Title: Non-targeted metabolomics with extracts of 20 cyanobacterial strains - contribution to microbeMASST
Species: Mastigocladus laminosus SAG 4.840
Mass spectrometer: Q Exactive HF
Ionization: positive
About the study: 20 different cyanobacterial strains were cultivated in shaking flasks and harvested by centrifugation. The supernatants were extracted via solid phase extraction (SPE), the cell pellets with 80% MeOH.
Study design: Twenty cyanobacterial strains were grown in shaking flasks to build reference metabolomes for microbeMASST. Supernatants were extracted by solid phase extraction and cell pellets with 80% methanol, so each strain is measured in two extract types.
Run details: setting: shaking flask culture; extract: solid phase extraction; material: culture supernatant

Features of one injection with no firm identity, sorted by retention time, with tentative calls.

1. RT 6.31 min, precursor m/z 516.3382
73.0653: 8.88 "C4H9O+"; 74.0969: 5.01; 85.0653: 34.20 "C5H9O+"; 87.0446: 52.10 "C4H7O2+"; 89.0602: 100.00 "C4H9O2+"
117.0911: 6.57 "C6H13O2+"; 129.0911: 22.45 "C7H13O2+"; 133.0861: 41.04 "C6H13O3+"; 173.1172: 5.23 "C9H17O3+"; 177.1122: 7.87 "C8H17O4+"
-> Tentative composition C23H50NO11+.
Structure candidates for C23H46O11 [M+NH4]+, most likely first: C=CCOCCOCCOCCOCCOCCOCCOCCOCCOCCOCCO 15%; C=C(C)OCCOCCOCCOCCOCCOCCOCCOCCOCCOCCO (in silico) 7%; other 78%

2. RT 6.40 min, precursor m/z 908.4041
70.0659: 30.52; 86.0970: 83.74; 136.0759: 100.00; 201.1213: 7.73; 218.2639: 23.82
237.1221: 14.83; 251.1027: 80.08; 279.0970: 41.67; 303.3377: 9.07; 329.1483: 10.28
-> By mass alone: 136.0759 C8H10NO+, 86.0970 C5H12N+. Possible markers: 136.0759 (tyrosine immonium), 86.0970 (leucine or isoleucine immonium). Formula: undetermined. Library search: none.

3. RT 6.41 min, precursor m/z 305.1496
81.0705: 15.95 "C6H9+"; 93.0703: 9.06 "C7H9+"; 95.0860: 14.05 "C7H11+"; 107.0858: 10.77 "C8H11+"; 109.1012: 10.25 "C8H13+"
121.1012: 10.88 "C9H13+"; 217.7537: 13.10; 259.1146: 17.41; 287.1388: 10.94 "C16H19N2O3+ (loss of H2O)"; 305.1497: 100.00 "C16H21N2O4+ precursor"
-> Tentative composition C16H21N2O4+. The call may need more than this one scan.
Structure candidates for C16H20N2O4 [M+H]+, most likely first: CCC(C)C(NC(=O)CC1C(=O)Nc2ccccc21)C(=O)O (in silico) 12%; other 88%

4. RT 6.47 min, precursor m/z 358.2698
57.0705: 5.71 "C4H9+"; 70.0657: 17.75 "C4H8N+"; 74.0970: 62.11 "C4H12N+"; 86.0971: 5.27 "C5H12N+"; 128.1072: 5.40 "C7H14NO+"
130.0863: 100.00 "C6H12NO2+"
-> Tentative composition C18H36N3O4+.

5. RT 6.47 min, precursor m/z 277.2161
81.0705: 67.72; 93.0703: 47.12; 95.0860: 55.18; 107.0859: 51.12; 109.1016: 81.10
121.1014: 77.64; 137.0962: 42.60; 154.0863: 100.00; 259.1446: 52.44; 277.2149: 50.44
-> By mass alone: 137.0962 C9H13O+, 121.1014 C9H13+, 109.1016 C8H13+, 107.0859 C8H11+, 95.0860 C7H11+, 93.0703 C7H9+, 81.0705 C6H9+. Formula: undetermined. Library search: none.

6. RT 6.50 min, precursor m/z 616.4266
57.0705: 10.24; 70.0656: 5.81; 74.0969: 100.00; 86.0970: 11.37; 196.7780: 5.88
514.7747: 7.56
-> By mass alone: 86.0970 C5H12N+, 74.0969 C4H12N+, 70.0656 C4H8N+, 57.0705 C4H9+. Formula candidates: C29H62NO12+, score 0.55. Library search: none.

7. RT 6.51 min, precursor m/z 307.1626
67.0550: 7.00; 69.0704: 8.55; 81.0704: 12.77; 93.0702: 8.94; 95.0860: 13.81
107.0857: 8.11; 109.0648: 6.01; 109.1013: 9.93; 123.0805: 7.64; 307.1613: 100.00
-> By mass alone: 123.0805 C8H11O+, 109.1013 C8H13+, 109.0648 C7H9O+, 107.0857 C8H11+, 95.0860 C7H11+, 93.0702 C7H9+, 81.0704 C6H9+, 69.0704 C5H9+. Formula: undetermined. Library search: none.

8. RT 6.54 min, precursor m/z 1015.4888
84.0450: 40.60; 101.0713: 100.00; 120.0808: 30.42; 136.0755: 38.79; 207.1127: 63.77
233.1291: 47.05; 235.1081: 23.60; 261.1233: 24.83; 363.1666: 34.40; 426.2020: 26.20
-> By mass alone: 120.0808 C8H10N+, 101.0713 C4H9N2O+, 84.0450 C4H6NO+. Possible markers: 120.0808 (phenylalanine immonium), 84.0450 (glutamate or glutamine fragment). Formula: undetermined. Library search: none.

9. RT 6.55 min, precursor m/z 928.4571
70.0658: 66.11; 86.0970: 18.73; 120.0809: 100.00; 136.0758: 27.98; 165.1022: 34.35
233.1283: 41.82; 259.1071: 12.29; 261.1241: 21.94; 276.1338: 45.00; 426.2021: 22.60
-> By mass alone: 136.0758 C8H10NO+, 120.0809 C8H10N+, 86.0970 C5H12N+. Possible markers: 136.0758 (tyrosine immonium), 120.0809 (phenylalanine immonium), 86.0970 (leucine or isoleucine immonium). Formula: undetermined. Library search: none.

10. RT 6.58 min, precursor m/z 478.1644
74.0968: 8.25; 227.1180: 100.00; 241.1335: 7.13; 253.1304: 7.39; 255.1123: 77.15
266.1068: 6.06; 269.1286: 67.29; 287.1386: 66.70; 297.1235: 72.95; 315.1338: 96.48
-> By mass alone: 74.0968 C4H12N+. Formula: undetermined. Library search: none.

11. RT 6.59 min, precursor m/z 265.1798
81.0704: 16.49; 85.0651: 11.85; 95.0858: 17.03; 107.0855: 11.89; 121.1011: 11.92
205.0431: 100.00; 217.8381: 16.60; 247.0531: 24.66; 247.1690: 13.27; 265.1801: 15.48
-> Ion formula C16H25O3+; adduct and structure open. Some main peaks are unassigned, so the spectrum may be mixed.

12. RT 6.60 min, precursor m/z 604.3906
70.0658: 6.95; 73.0654: 5.75 "C4H9O+"; 85.0654: 30.15 "C5H9O+"; 86.0970: 13.88; 87.0446: 56.54 "C4H7O2+"
89.0602: 100.00 "C4H9O2+"; 117.0917: 6.71 "C6H13O2+"; 129.0913: 11.32 "C7H13O2+"; 133.0859: 30.27 "C6H13O3+"; 177.1140: 6.73
-> Tentatively C=CCOCCOCCOCCOCCOCCOCCOCCOCCOCCOCCOCCOCCO (C27H54O13, [M+NH4]+).
Structure candidates for C27H54O13 [M+NH4]+, most likely first: C=CCOCCOCCOCCOCCOCCOCCOCCOCCOCCOCCOCCOCCO 54%; other 46%

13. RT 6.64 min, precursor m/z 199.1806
69.0704: 8.34 "C5H9+"; 72.0449: 5.25 "C3H6NO+"; 74.0970: 100.00 "C4H12N+"; 83.0860: 8.80 "C6H11+"; 100.0761: 33.11 "C5H10NO+ (loss of C6H13N)"
143.0855: 6.67; 157.1011: 11.30; 171.1168: 5.37; 194.9432: 4.74; 199.1806: 23.95 "C11H23N2O+ precursor"
-> Tentatively 3-cyclohexyl-1,1-diethylurea, CCN(CC)C(=O)NC1CCCCC1 or a related isomer (C11H22N2O, [M+H]+). Likely class: Organic carbonic acids and derivatives.
Structure candidates for C11H22N2O [M+H]+, most likely first: 3-cyclohexyl-1,1-diethylurea, CCN(CC)C(=O)NC1CCCCC1 27%; other 73%

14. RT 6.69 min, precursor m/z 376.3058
57.0705: 6.26 "C4H9+"; 74.0970: 100.00 "C4H12N+"; 74.9368: 4.66; 216.8932: 35.11; 303.3305: 10.31
-> Tentative composition C20H42NO5+.

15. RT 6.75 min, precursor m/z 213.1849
69.0705: 100.00 "C5H9+"; 81.0704: 72.41 "C6H9+"; 85.0652: 52.39 "C5H9O+"; 95.0859: 97.56 "C7H11+"; 97.1015: 39.99 "C7H13+"
107.0858: 66.11 "C8H11+"; 121.1013: 90.48; 135.1169: 51.37 "C10H15+ (loss of C3H10O2)"; 137.1325: 50.44 "C10H17+ (loss of C3H8O2)"; 177.1637: 93.65 "C13H21+ (loss of 2 H2O)"
-> C13H25O2+; most likely C13H24O2 as [M+H]+. No structure assigned.

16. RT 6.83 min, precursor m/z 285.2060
67.0549: 34.73 "C5H7+"; 69.0705: 29.20 "C5H9+"; 81.0703: 43.25 "C6H9+"; 93.0702: 33.85 "C7H9+"; 95.0862: 44.75 "C7H11+"
133.1013: 39.23 "C10H13+"; 215.0820: 31.40; 243.1129: 100.00; 257.1286: 84.38; 268.9766: 38.66
-> Ion formula C16H29O4+; adduct and structure open.

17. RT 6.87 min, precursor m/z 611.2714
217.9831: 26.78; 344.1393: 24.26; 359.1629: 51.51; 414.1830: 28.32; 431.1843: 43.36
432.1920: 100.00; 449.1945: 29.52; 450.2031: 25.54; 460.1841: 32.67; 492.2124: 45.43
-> Formula: undetermined. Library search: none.

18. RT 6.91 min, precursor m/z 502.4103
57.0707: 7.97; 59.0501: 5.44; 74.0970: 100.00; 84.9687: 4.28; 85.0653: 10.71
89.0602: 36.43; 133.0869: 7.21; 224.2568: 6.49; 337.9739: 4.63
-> Formula candidates: C28H56NO6+, score 0.69. Under C28H56NO6+: peaks explained: 85.0653 C5H9O+, 74.0970 C4H12N+, 59.0501 C3H7O+, 57.0707 C4H9+. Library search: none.

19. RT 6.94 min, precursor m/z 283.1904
69.0704: 21.08 "C5H9+"; 81.0705: 29.61 "C6H9+"; 85.0654: 14.78 "C5H9O+"; 93.0703: 15.31 "C7H9+"; 95.0860: 26.42 "C7H11+"
97.0649: 16.21 "C6H9O+"; 107.0859: 15.09 "C8H11+"; 121.1013: 15.34 "C9H13+"; 266.9991: 15.94; 268.9776: 100.00
-> Ion formula C16H27O4+; adduct and structure open.

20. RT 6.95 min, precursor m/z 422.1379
74.0970: 36.99 "C4H12N+"; 224.0700: 8.98 "C6H14N3O4S+"; 226.0737: 13.90 "C13H10N2O2+•"; 227.1172: 15.15; 240.0892: 9.47
241.0646: 7.90; 241.0971: 20.24 "C14H13N2O2+"; 255.1124: 100.00; 283.1075: 40.21 "C16H15N2O3+"; 301.1184: 65.72 "C16H17N2O4+"
-> Ion formula C19H24N3O6S+; adduct and structure open. Likely class: Carboxylic acids and derivatives.

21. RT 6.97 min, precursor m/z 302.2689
57.0706: 8.28 "C4H9+"; 74.0970: 100.00 "C4H12N+"; 228.1218: 7.29; 241.0946: 5.06; 242.1005: 15.42
256.1170: 30.47; 284.1108: 13.51
-> Tentative composition C17H36NO3+.

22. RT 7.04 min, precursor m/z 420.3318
57.0708: 14.15 "C4H9+"; 58.9737: 4.03; 71.0864: 13.11 "C5H11+"; 74.0970: 100.00 "C4H12N+"; 149.0235: 9.42
181.0012: 3.97; 184.8581: 5.02; 303.3327: 5.27; 317.0719: 4.19; 418.3655: 3.98
-> Tentative composition C22H46NO6+.

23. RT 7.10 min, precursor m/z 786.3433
70.0656: 11.87 "C4H8N+"; 219.7693: 12.79; 333.1539: 18.75 "C14H22N4NaO4+"; 361.1476: 17.47; 379.1597: 30.47 "C15H24N4NaO6+"
398.1319: 12.19 "C15H20N5O8+"; 476.2112: 59.28 "C17H30N7O9+"; 593.2649: 15.41; 639.2739: 83.06; 786.3438: 100.00 "C38H49N7NaO10+ precursor"
-> C38H49N7NaO10+; most likely C38H49N7O10 as [M+Na]+. No structure assigned. Another ion of the same compound would help confirm this.

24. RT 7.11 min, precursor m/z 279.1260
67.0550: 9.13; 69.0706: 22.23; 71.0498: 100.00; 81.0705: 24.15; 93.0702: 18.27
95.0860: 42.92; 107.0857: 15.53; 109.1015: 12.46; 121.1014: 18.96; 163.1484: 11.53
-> By mass alone: 163.1484 C12H19+, 121.1014 C9H13+, 109.1015 C8H13+, 107.0857 C8H11+, 95.0860 C7H11+, 93.0702 C7H9+, 81.0705 C6H9+, 71.0498 C4H7O+. Formula candidates: C15H20ClN2O+, score 0.24; C12H23O5S+, score 0.17. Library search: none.

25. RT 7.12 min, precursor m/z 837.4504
70.0657: 100.00 "C4H8N+"; 86.0971: 11.55 "C5H12N+"; 136.0759: 22.44 "C8H10NO+"; 197.1282: 10.79 "C10H17N2O2+"; 225.1243: 11.07 "C11H17N2O3+"
233.1286: 53.08 "C13H17N2O2+"; 261.1230: 18.70 "C12H15N5O2+•"; 339.1678: 30.91; 426.2007: 22.18 "C20H30N2O8+•"; 436.2176: 16.16
-> Tentative composition C42H61N8O10+.

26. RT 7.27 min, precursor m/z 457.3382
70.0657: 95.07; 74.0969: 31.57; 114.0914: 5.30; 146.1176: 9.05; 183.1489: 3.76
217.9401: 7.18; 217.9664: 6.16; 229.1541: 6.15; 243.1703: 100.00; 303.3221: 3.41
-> Formula candidates: C23H45N4O5+, score 0.60. If right, neutral C23H44N4O5, [M+H]+. Under C23H45N4O5+: fragment formulas: 243.1703 C12H23N2O3+, 146.1176 C7H16NO2+, 114.0914 C6H12NO+, 74.0969 C4H12N+, 70.0657 C4H8N+. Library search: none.

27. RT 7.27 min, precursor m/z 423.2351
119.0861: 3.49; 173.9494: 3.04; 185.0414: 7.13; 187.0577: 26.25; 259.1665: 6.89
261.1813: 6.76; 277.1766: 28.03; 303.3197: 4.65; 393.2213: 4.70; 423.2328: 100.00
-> By mass alone: 119.0861 C9H11+. Formula: undetermined. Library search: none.

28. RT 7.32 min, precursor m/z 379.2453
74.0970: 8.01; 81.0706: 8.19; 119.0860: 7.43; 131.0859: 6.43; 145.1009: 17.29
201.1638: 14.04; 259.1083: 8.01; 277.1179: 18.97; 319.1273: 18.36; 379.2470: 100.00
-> By mass alone: 131.0859 C10H11+, 119.0860 C9H11+, 74.0970 C4H12N+. Formula: undetermined. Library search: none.

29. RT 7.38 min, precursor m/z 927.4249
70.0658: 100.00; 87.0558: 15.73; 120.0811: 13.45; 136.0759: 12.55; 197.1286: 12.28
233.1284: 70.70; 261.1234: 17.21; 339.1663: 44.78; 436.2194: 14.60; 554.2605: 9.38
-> By mass alone: 136.0759 C8H10NO+, 120.0811 C8H10N+, 87.0558 C3H7N2O+, 70.0658 C4H8N+. Possible markers: 70.0658 (proline immonium). Formula: undetermined. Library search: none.

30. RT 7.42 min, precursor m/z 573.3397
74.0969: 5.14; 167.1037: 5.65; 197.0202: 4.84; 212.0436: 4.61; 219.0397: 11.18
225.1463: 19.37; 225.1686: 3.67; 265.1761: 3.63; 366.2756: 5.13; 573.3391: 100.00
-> By mass alone: 74.0969 C4H12N+. Formula: undetermined. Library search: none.
